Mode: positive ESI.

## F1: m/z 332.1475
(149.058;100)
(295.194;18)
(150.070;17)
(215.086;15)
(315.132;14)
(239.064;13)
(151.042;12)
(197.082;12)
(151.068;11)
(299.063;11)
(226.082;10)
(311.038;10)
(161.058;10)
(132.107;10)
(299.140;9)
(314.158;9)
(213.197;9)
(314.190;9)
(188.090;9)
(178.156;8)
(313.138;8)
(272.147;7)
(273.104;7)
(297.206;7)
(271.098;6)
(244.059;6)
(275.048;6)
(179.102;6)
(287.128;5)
The ion is C18H22NO5+. A better scan would help confirm this. (p = 0.94). Elutes at 3.5 min.
Assigned peaks: 149.058: C9H9O2+; 161.058: C10H9O2+; 215.086: C17H11+; 244.059: C13H10NO4+ loss of C5H12O; 271.098: C16H15O4+ loss of C2H7NO; 287.128: C17H19O4+ loss of CH3NO

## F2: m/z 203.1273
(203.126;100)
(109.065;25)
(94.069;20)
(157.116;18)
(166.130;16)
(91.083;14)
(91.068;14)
Tentative composition C10H19O4+. A better scan would help confirm this. Elutes at 3.5 min.

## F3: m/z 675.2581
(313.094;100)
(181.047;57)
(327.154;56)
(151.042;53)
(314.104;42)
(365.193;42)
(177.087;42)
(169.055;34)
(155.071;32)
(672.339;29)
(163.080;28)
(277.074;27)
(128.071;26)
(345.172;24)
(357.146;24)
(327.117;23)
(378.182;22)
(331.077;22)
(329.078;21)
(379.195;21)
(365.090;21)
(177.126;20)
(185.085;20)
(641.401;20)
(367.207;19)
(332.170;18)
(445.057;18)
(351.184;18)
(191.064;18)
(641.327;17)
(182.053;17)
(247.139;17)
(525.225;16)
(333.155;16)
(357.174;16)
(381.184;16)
Tentative composition C34H43O14+. A better scan would help confirm this. Elutes at 3.5 min.

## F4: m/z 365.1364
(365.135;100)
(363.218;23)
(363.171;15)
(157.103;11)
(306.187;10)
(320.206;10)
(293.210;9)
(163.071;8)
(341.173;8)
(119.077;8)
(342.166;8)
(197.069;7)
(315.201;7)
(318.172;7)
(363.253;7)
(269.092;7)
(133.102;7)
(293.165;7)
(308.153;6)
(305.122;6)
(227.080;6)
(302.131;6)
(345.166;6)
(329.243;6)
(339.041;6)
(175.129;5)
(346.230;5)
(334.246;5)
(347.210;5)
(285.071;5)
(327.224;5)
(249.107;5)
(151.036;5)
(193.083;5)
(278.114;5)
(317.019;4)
Tentative composition C20H22NaO5+. This ion alone may not settle the call. Elutes at 3.5 min.

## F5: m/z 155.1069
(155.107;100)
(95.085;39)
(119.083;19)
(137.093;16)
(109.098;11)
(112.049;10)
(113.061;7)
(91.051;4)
The ion is C9H15O2+. A better scan would help confirm this. Elutes at 3.6 min.

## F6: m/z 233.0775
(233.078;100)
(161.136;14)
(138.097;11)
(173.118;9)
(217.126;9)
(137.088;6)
Tentative composition C11H14NaO4+. A better scan would help confirm this. Elutes at 3.6 min.

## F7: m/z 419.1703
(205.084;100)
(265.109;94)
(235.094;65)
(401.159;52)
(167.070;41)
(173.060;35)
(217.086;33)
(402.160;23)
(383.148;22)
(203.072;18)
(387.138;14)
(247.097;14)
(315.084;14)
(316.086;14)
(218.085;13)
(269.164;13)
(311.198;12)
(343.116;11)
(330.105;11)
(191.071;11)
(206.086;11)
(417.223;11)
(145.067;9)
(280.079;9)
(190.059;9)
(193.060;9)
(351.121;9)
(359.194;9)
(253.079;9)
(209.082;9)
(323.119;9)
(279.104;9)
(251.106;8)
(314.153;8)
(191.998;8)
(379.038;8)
Tentatively syringaresinol, COc1cc(C2OCC3C(c4cc(OC)c(O)c(OC)c4)OCC23)cc(OC)c1O (C22H26O8, [M+H]+). Likely class: Furanoid lignans. (p = 0.64). Elutes at 3.6 min.
Assigned peaks: 167.070: C9H11O3+; 173.060: C11H9O2+; 191.071: C11H11O3+; 205.084: C12H13O3+; 209.082: C11H13O4+; 217.086: C13H13O3+; 247.097: C14H15O4+; 251.106: C17H15O2+; 315.084: C17H15O6+; 343.116: C19H19O6+ loss of C3H8O2; 351.121: C21H19O5+ loss of CH8O3; 383.148: C22H23O6+ loss of 2 H2O; 401.159: C22H25O7+ loss of H2O
Candidates for C22H26O8 [M+H]+, with the chance of each: syringaresinol, COc1cc(C2OCC3C(c4cc(OC)c(O)c(OC)c4)OCC23)cc(OC)c1O 0.64; COc1cc(O)cc(OC)c1C1OCC2C(c3c(OC)cc(O)cc3OC)OCC12 0.04; something else 0.32

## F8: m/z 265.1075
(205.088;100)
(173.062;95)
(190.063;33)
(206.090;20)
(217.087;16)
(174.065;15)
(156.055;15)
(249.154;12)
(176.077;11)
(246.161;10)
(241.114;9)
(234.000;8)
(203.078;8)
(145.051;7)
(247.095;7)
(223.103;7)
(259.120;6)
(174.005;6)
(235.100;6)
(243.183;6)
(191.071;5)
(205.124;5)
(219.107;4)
The ion is C14H17O5+. A better scan would help confirm this. Much of the strong signal is not assigned to this ion. Elutes at 3.6 min.

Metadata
Organism or sample type: Homo sapiens
Instrument: maXis
Preparation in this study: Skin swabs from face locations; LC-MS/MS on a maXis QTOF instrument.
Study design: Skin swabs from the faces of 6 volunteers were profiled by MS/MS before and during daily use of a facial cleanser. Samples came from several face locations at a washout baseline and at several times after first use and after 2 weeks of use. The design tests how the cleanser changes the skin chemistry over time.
This injection: material: facial skin swab; time: day 1, 8 hours after first use; treatment: Colgate facial cleanser
Dataset: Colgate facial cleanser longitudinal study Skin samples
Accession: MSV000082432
